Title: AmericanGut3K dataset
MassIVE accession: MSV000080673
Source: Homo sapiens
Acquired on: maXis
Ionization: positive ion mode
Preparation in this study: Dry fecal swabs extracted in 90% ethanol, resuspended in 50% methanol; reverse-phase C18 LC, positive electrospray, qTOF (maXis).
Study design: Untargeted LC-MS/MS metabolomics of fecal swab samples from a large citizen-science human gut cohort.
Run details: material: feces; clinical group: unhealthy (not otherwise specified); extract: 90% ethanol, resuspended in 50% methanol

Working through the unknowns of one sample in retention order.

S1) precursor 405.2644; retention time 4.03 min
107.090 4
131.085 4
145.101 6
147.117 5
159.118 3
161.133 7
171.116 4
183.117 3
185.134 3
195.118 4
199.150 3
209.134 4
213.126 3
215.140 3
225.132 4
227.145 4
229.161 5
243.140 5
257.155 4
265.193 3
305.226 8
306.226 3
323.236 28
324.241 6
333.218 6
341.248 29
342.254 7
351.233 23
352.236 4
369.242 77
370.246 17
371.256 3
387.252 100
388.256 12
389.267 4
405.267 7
Ion C24H37O5+, likely [M+H]+ of C24H36O5; structure open. Confidence 0.97.
Chance of each structure for C24H36O5 [M+H]+: 7beta-hydroxy-3,12-dioxo-5beta-cholan-24-oate, CC(CCC(=O)O)C1CCC2C3C(O)CC4CC(=O)CCC4(C)C3CC(=O)C12C: 0.19 | 3alpha-Hydroxy-1,7-dioxo-5beta-cholan-24-oic Acid, CC(CCC(=O)O)C1CCC2C3C(=O)CC4CC(O)CC(=O)C4(C)C3CCC12C: 0.05 | 6,7-diketolithocholic acid, CC(CCC(=O)O)C1CCC2C3C(=O)C(=O)C4CC(O)CCC4(C)C3CCC12C: 0.05 | 2beta,3beta-Dihydroxy-6-oxo-5alpha-chol-7-en-24-oic acid, CC(CCC(=O)O)C1CCC2C3=CC(=O)C4CC(O)C(O)CC4(C)C3CCC21C: 0.03 | not listed: 0.68
Peak formulas, by exact mass: 131.085: C10H11+ | 145.101: C11H13+ | 147.117: C11H15+ | 161.133: C12H17+ | 305.226: C23H29+ | 341.248: C23H33O2+ (CH2O2 + H2O lost) | 351.233: C24H31O2+ (3 H2O lost) | 369.242: C24H33O3+ (2 H2O lost) | 387.252: C24H35O4+ (H2O lost) | 405.267: precursor

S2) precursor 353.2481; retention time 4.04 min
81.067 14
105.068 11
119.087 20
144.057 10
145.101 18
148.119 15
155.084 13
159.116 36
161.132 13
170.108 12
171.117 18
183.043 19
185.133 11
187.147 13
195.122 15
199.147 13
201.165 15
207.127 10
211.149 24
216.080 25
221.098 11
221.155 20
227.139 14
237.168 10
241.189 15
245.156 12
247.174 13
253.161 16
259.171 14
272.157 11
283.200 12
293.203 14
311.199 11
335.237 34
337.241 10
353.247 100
Tentative composition C24H33O2+. Possibly formed in the source.

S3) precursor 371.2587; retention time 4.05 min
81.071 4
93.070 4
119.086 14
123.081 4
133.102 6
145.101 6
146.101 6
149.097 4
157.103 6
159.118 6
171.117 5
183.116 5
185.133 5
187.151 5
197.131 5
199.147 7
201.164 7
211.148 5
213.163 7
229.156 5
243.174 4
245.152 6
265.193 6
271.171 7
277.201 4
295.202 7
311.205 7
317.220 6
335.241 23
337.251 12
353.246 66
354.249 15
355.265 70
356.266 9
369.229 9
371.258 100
Ion formula C24H35O3+; adduct and structure open. This scan alone may not settle the call.

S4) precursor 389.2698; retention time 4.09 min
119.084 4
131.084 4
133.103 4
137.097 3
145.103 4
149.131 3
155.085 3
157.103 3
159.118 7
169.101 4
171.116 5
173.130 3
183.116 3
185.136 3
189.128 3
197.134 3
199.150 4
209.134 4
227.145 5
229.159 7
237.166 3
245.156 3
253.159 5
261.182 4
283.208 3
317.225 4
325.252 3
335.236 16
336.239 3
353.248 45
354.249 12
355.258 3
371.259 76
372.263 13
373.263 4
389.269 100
Ion formula C24H37O4+; adduct and structure open. This scan alone may not settle the call. Confidence 0.98.
Chance of each structure: 3,12-Diketocholanic acid, CC(CCC(=O)O)C1CCC2C3CCC4CC(=O)CCC4(C)C3CC(=O)C12C as [M+H]+: 0.06 | CC(CCC(=O)O)C1CC(=O)C2=C3CCC4CC(O)CCC4(C)C3CCC21C as [M+H]+: 0.03 | CC(CCC(=O)O)C1CCC2C3C(O)C(O)C4CC(O)CCC4(C)C3CC(O)C12C as [M+H-2H2O]+: 0.03 | not listed: 0.88
Peak formulas, by exact mass: 137.097: C9H13O+ | 155.085: C12H11+ | 169.101: C13H13+ | 171.116: C13H15+ | 229.159: C16H21O+ | 325.252: C23H33O+ (CH2O2 + H2O lost) | 335.236: C24H31O+ (3 H2O lost) | 353.248: C24H33O2+ (2 H2O lost) | 371.259: C24H35O3+ (H2O lost) | 389.269: precursor

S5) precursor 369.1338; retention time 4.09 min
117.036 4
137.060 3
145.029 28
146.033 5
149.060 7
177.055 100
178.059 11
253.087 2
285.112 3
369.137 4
Ion C21H21O6+, likely [M+H]+ of C21H20O6; structure open. This scan alone may not settle the call. Confidence 0.82.
Peak formulas, by exact mass: 145.029: C9H5O2+ | 149.060: C9H9O2+ | 177.055: C10H9O3+ | 369.137: precursor

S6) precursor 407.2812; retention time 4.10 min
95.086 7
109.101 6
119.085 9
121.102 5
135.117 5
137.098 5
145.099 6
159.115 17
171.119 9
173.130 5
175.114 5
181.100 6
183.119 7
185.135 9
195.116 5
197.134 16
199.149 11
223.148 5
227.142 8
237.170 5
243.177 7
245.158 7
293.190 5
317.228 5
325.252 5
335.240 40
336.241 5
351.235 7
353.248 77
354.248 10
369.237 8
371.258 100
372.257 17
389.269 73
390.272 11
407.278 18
[M+H]+ of C24H38O5; probably 3-alpha-7-beta-12-keto, CC(CCC(=O)O)C1CCC2C3C(O)CC4CC(O)CCC4(C)C3CC(=O)C12C or a near isomer. Likely class: Steroids and steroid derivatives. This scan alone may not settle the call. Confidence 0.74.
Chance of each structure for C24H38O5 [M+H]+: 3-alpha-7-beta-12-keto, CC(CCC(=O)O)C1CCC2C3C(O)CC4CC(O)CCC4(C)C3CC(=O)C12C: 0.39 | 3alpha,12beta-Dihydroxy-11-oxo-5beta-cholan-24-oic Acid, CC(CCC(=O)O)C1CCC2C3CCC4CC(O)CCC4(C)C3C(=O)C(O)C12C: 0.03 | not listed: 0.58
Peak formulas, by exact mass: 95.086: C7H11+ | 109.101: C8H13+ | 119.085: C9H11+ | 135.117: C10H15+ | 181.100: C14H13+ | 195.116: C15H15+ | 199.149: C15H19+ | 223.148: C17H19+ | 237.170: C11H25O5+ | 293.190: C21H25O+ | 325.252: C23H33O+ (CH6O4 lost) | 353.248: C24H33O2+ (3 H2O lost) | 371.258: C24H35O3+ (2 H2O lost) | 389.269: C24H37O4+ (H2O lost) | 407.278: precursor

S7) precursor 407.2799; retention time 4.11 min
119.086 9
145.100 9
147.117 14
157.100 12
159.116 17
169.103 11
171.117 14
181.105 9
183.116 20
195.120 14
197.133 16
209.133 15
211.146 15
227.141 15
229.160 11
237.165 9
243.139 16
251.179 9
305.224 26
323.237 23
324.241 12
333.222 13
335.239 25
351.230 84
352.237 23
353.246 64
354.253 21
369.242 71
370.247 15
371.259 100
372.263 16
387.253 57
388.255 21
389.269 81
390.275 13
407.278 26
[M+H]+ of C24H38O5; probably 3-alpha-7-beta-12-keto, CC(CCC(=O)O)C1CCC2C3C(O)CC4CC(O)CCC4(C)C3CC(=O)C12C or a near isomer.

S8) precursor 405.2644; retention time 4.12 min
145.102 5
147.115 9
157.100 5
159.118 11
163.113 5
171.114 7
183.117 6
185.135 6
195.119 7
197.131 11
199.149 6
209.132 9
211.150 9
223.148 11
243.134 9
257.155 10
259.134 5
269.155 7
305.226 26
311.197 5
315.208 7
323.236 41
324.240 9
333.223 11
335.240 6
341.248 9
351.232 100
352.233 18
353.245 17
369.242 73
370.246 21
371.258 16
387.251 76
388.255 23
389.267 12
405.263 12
Ion C24H37O5+, likely [M+H]+ of C24H36O5; structure open. Confidence 0.96.
Chance of each structure for C24H36O5 [M+H]+: 7beta-hydroxy-3,12-dioxo-5beta-cholan-24-oate, CC(CCC(=O)O)C1CCC2C3C(O)CC4CC(=O)CCC4(C)C3CC(=O)C12C: 0.19 | 3alpha-Hydroxy-1,7-dioxo-5beta-cholan-24-oic Acid, CC(CCC(=O)O)C1CCC2C3C(=O)CC4CC(O)CC(=O)C4(C)C3CCC12C: 0.05 | 6,7-diketolithocholic acid, CC(CCC(=O)O)C1CCC2C3C(=O)C(=O)C4CC(O)CCC4(C)C3CCC12C: 0.05 | 2beta,3beta-Dihydroxy-6-oxo-5alpha-chol-7-en-24-oic acid, CC(CCC(=O)O)C1CCC2C3=CC(=O)C4CC(O)C(O)CC4(C)C3CCC21C: 0.03 | not listed: 0.68
Peak formulas, by exact mass: 183.117: C14H15+ | 199.149: C15H19+ | 209.132: C16H17+ | 305.226: C23H29+ | 323.236: C23H31O+ (CH6O4 lost) | 341.248: C23H33O2+ (CH2O2 + H2O lost) | 351.232: C24H31O2+ (3 H2O lost) | 369.242: C24H33O3+ (2 H2O lost) | 405.263: precursor

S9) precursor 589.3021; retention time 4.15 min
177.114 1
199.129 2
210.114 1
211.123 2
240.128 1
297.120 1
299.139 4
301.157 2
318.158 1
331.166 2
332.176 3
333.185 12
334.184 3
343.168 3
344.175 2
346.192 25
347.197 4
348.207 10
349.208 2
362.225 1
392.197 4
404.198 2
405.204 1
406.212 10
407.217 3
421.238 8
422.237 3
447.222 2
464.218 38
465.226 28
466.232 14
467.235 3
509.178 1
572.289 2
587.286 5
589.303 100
Ion C33H41N4O6+, likely [M+H]+ of C33H40N4O6; structure open. Confidence 0.83.
Chance of each structure for C33H40N4O6 [M+H]+: CC=C1C(=CC2=NC(=Cc3[nH]c(CC4NC(=O)C(CC)=C4C)c(C)c3CCC(=O)O)C(CCC(=O)O)=C2C)NC(=O)C1C (in silico): 0.10 | not listed: 0.90
Peak formulas, by exact mass: 211.123: C14H15N2+ | 299.139: C17H19N2O3+ | 331.166: C18H23N2O4+ | 332.176: C21H22N3O+ | 333.185: C23H25O2+ | 344.175: C22H22N3O+ | 346.192: C22H24N3O+ | 348.207: C22H26N3O+ | 392.197: C23H26N3O3+ | 404.198: C24H26N3O3+ | 406.212: C24H28N3O3+ | 464.218: C26H30N3O5+ | 589.303: precursor

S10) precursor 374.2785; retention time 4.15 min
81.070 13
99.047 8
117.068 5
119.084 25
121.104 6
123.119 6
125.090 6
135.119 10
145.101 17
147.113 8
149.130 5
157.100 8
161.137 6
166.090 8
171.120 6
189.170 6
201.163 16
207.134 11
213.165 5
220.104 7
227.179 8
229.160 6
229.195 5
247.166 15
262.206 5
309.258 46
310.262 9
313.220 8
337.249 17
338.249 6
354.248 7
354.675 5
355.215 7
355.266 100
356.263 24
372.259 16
Low-mass fragments fit 145.101 C11H13+, 81.070 C6H9+. No formula scored well. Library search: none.

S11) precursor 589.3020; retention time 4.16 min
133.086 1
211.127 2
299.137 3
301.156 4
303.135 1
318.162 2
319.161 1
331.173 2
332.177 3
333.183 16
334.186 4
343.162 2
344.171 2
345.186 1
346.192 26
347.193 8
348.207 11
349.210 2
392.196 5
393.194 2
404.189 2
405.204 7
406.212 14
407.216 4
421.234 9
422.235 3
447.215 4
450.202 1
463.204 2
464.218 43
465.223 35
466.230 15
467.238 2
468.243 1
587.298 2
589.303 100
Ion C33H41N4O6+, likely [M+H]+ of C33H40N4O6; structure open. Confidence 0.83.
Chance of each structure for C33H40N4O6 [M+H]+: CC=C1C(=CC2=NC(=Cc3[nH]c(CC4NC(=O)C(CC)=C4C)c(C)c3CCC(=O)O)C(CCC(=O)O)=C2C)NC(=O)C1C (in silico): 0.10 | not listed: 0.90
Peak formulas, by exact mass: 333.183: C21H23N3O+• | 343.162: C14H23N4O6+ | 346.192: C22H24N3O+ | 348.207: C22H26N3O+ | 392.196: C23H26N3O3+ | 405.204: C24H27N3O3+• | 406.212: C24H28N3O3+ | 421.234: C22H33N2O6+ | 464.218: C26H30N3O5+

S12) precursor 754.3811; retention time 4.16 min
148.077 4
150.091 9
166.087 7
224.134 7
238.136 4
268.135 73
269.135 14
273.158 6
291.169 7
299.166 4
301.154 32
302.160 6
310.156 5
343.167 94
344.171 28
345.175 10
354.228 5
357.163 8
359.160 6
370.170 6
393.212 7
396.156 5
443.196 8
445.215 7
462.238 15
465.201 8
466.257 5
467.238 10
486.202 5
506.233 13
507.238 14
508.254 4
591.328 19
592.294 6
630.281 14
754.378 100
Tentative composition C42H52N5O8+. Confidence 0.53.
Peak formulas, by exact mass: 150.091: C9H12NO+ | 166.087: C9H12NO2+ | 301.154: C17H21N2O3+ | 343.167: C22H21N3O+• | 357.163: C28H21+ | 359.160: C19H23N2O5+ | 393.212: C19H29N4O5+ | 443.196: C27H27N2O4+ | 445.215: C32H29O2+ | 462.238: C27H32N3O4+ | 486.202: C28H28N3O5+ | 506.233: C33H32NO4+ | 508.254: C27H34N5O5+ | 591.328: C29H45N5O8+• | 592.294: C40H38N3O2+ | 630.281: C35H40N3O8+ | 754.378: precursor

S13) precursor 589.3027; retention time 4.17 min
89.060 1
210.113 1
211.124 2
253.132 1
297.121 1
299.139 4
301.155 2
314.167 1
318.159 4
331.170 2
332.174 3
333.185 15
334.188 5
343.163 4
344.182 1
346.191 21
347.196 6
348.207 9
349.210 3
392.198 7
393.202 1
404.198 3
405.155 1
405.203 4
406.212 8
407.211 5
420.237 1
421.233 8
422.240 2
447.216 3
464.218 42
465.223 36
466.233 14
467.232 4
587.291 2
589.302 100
Ion C33H41N4O6+, likely [M+H]+ of C33H40N4O6; structure open. Confidence 0.83.
Chance of each structure for C33H40N4O6 [M+H]+: CC=C1C(=CC2=NC(=Cc3[nH]c(CC4NC(=O)C(CC)=C4C)c(C)c3CCC(=O)O)C(CCC(=O)O)=C2C)NC(=O)C1C (in silico): 0.10 | not listed: 0.90
Peak formulas, by exact mass: 299.139: C17H19N2O3+ | 301.155: C17H21N2O3+ | 331.170: C23H23O2+ | 333.185: C23H25O2+ | 346.191: C22H24N3O+ | 348.207: C22H26N3O+ | 392.198: C23H26N3O3+ | 405.203: C21H29N2O6+ | 406.212: C24H28N3O3+ | 407.211: C28H27N2O+ | 421.233: C22H33N2O6+ | 447.216: C28H31O5+ | 464.218: C26H30N3O5+ | 466.233: C26H32N3O5+ | 467.232: C30H31N2O3+ | 589.302: precursor

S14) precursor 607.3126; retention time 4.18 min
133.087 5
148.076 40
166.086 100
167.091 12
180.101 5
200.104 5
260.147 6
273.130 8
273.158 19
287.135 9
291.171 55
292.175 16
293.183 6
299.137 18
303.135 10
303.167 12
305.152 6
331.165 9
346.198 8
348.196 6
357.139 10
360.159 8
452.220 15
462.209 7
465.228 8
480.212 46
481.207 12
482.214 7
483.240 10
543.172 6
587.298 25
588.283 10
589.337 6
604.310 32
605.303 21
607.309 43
Tentative composition C33H43N4O7+. Likely class: Tetrapyrroles and derivatives. This scan alone may not settle the call. Confidence 0.85.
Peak formulas, by exact mass: 148.076: C9H10NO+ | 166.086: C9H12NO2+ | 180.101: C10H14NO2+ | 287.135: C11H19N4O5+ | 291.171: C16H23N2O3+ | 293.183: C11H25N4O5+ | 303.167: C12H23N4O5+ | 331.165: C18H23N2O4+ | 346.198: C15H28N3O6+ | 348.196: C23H26NO2+ | 360.159: C23H22NO3+ | 452.220: C27H32O6+• | 465.228: C28H33O6+ | 480.212: C26H30N3O6+ | 481.207: C25H29N4O6+ | 607.309: precursor

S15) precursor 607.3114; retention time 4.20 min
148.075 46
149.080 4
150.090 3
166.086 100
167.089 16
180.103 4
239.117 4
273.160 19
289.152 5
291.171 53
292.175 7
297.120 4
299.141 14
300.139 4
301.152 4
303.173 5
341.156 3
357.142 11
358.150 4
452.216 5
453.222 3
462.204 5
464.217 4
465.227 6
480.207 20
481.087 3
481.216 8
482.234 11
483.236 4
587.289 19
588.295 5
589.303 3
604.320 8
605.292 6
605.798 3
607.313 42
Ion C33H43N4O7+, likely [M+H]+ of C33H42N4O7; structure open. Likely class: Tetrapyrroles and derivatives. Confidence 0.75.
Peak formulas, by exact mass: 148.075: C9H10NO+ | 166.086: C9H12NO2+ | 273.160: C16H21N2O2+ | 291.171: C16H23N2O3+ | 299.141: C20H17N3+• | 357.142: C14H21N4O7+ | 465.227: C28H33O6+ | 482.234: C31H32NO4+ | 607.313: precursor
